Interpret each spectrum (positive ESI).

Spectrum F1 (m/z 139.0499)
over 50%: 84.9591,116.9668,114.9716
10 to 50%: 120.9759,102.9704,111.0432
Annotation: Composition C6H7N2O2+; not identified further. A better scan would help confirm this. Some main peaks are unassigned, so the spectrum may be mixed. RT 0.8 min.

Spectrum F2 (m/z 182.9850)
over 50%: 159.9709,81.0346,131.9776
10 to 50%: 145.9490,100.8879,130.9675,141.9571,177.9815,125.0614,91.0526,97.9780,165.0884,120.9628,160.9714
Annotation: Likely inorganic or metal-containing ion. A better scan would help confirm this. Confidence 0.78. RT 0.8 min.

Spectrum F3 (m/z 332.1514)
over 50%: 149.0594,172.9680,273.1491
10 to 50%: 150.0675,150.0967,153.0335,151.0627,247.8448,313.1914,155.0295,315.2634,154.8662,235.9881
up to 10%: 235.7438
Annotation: Composition C18H22NO5+; not identified further. A better scan would help confirm this. Confidence 0.96. RT 0.8 min.
Peak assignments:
- m/z 273.1491 C17H21O3+
- m/z 149.0594 C9H9O2+
Structure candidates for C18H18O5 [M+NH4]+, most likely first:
- 30% Diethylene glycol dibenzoate, O=C(OCCOCCOC(=O)c1ccccc1)c1ccccc1
- 70% something else

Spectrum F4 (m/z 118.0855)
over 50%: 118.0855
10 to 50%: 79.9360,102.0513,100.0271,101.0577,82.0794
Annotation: Composition C5H12NO2+; not identified further. A better scan would help confirm this. RT 0.8 min.

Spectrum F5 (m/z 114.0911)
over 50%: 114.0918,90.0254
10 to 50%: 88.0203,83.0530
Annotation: Best ion formula, uncertain: C6H12NO+. RT 0.9 min.

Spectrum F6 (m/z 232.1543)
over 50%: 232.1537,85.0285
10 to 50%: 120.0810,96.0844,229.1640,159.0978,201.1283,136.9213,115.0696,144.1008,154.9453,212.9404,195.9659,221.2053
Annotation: Best ion formula, uncertain: C11H22NO4+. Some main peaks are unassigned, so the spectrum may be mixed. RT 0.9 min.

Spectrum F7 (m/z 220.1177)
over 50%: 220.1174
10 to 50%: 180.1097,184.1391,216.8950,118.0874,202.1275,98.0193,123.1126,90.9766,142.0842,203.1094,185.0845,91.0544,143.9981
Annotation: Composition C9H18NO5+; not identified further. A better scan would help confirm this. Some main peaks are unassigned, so the spectrum may be mixed. RT 1.0 min.

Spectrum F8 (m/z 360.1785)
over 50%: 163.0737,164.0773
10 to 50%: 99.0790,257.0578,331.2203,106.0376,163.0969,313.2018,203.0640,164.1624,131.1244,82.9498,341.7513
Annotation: Best ion formula, uncertain: C20H26NO5+. A better scan would help confirm this. Some main peaks are unassigned, so the spectrum may be mixed. RT 1.0 min.

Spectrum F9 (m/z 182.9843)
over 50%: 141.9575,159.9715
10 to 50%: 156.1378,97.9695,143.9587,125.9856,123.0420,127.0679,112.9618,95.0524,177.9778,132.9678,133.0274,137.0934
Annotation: Likely inorganic or metal-containing ion. A better scan would help confirm this. Confidence 0.78. RT 1.2 min.

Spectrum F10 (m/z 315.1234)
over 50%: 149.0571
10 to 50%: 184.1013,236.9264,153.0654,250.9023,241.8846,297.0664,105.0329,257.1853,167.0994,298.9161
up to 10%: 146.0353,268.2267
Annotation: Best ion formula, uncertain: C18H19O5+. Some main peaks are unassigned, so the spectrum may be mixed. RT 1.2 min.

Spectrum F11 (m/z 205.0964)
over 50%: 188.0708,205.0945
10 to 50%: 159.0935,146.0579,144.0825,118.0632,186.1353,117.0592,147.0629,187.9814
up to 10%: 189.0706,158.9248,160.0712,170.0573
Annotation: Precursor loses NH3 to 188.0708. Ranked ion formulas (unconfirmed): C11H13N2O2+ (score 0.21, explains 15%). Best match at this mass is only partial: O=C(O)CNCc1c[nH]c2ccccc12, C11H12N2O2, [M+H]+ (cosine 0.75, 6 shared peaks). RT 1.4 min.

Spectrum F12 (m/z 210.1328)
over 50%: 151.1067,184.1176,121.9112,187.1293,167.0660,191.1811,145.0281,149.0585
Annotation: Best ion formula, uncertain: C8H20NO5+. A better scan would help confirm this. Some main peaks are unassigned, so the spectrum may be mixed. RT 1.4 min.

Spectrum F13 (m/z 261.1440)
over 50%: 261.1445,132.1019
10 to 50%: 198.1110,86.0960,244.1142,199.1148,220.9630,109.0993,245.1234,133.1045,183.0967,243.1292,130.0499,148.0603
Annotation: C11H21N2O5+; most likely C11H20N2O5 as [M+H]+. No structure assigned. A better scan would help confirm this. Confidence 0.84. RT 1.5 min.
Peak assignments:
- m/z 261.1445 precursor
- m/z 198.1110 C10H16NO3+
- m/z 183.0967 C5H15N2O5+
- m/z 148.0603 C5H10NO4+
- m/z 132.1019 C6H14NO2+
- m/z 130.0499 C5H8NO3+
- m/z 86.0960 C5H12N+
Structure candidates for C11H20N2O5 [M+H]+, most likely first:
- 35% gamma-Glutamylleucine, CC(C)CC(NC(=O)CCC(N)C(=O)O)C(=O)O
- 26% gamma-Glu-Ile, CCC(C)C(NC(=O)CCC(N)C(=O)O)C(=O)O
- 8% 2-[[(4S)-4-amino-4-carboxybutanoyl]amino]hexanoic acid, CCCCC(NC(=O)CCC(N)C(=O)O)C(=O)O
- 31% something else

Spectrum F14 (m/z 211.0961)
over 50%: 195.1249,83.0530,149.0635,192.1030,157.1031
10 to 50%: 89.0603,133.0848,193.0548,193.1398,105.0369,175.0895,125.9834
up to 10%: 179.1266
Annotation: Composition C11H15O4+; not identified further. A better scan would help confirm this. Some main peaks are unassigned, so the spectrum may be mixed. RT 1.6 min.

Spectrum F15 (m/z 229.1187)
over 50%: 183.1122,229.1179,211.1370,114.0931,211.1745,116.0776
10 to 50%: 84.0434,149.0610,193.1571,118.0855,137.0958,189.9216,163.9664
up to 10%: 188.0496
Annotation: Best ion formula, uncertain: C10H17N2O4+. A better scan would help confirm this. RT 1.6 min.

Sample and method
Organism or sample type: Homo sapiens
Acquired on: maXis
Clinical group: healthy
Treatment: personal products resumed
Material: skin swab, Armpit
Time: week 8
Method: C18 positive ESI, maXis Q-TOF
Data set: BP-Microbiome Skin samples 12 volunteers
